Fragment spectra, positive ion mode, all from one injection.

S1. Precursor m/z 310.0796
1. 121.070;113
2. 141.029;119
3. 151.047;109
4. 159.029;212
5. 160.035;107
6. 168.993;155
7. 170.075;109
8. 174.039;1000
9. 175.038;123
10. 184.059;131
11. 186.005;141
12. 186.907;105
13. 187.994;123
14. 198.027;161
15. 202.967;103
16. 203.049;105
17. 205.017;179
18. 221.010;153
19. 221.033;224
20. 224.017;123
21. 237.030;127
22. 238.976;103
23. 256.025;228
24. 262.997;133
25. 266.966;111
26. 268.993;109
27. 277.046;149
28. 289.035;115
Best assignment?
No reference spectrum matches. No confident formula. Eluted at 22 s.

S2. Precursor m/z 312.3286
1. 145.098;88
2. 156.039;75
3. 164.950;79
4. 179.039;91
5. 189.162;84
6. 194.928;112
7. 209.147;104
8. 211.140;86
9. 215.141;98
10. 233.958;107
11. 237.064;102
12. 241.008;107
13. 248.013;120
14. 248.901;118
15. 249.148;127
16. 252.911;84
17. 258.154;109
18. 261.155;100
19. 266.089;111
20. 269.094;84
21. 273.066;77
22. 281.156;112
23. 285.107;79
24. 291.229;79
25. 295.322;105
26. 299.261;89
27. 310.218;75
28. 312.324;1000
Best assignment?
Tentative composition C20H42NO+. Possibly formed in the source. Much of the strong signal is not assigned to this ion. Eluted at 566 s.

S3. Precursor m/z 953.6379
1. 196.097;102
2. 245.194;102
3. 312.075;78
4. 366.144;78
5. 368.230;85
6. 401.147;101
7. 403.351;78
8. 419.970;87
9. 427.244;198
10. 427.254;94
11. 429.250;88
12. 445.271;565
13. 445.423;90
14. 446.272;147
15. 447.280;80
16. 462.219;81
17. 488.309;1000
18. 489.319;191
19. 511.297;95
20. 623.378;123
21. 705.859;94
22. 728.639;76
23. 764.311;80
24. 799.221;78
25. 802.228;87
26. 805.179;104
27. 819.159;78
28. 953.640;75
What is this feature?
Tentative composition C46H96N2NaO12P2+. Another ion of the same compound would help confirm this. Estimated probability 0.81. Eluted at 573 s.

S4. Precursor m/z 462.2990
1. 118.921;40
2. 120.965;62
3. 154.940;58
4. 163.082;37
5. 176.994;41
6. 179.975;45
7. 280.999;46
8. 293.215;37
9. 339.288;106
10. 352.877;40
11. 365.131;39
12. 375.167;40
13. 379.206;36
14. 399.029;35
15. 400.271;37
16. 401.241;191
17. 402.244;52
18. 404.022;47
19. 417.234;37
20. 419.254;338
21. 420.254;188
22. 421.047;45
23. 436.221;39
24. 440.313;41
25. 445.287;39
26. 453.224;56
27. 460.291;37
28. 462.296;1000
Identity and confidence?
Tentatively the lipid LPE 18:1 (C23H46NO7P, [M+H-H2O]+). Eluted at 556 s.

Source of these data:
Source given for the study: mixed oral bacterial isolates
Instrument: maXis
Preparation in this study: Biofilm ethyl acetate extraction, then acetonitrile/methanol; UHPLC Kinetex C18 with maXis qTOF, positive ESI, m/z 100-2000, data-dependent MS/MS.
Medium: SHI medium with sucrose
Material: biofilm extract
Dataset: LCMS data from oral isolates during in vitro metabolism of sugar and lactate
Keywords: oral bacteria
MassIVE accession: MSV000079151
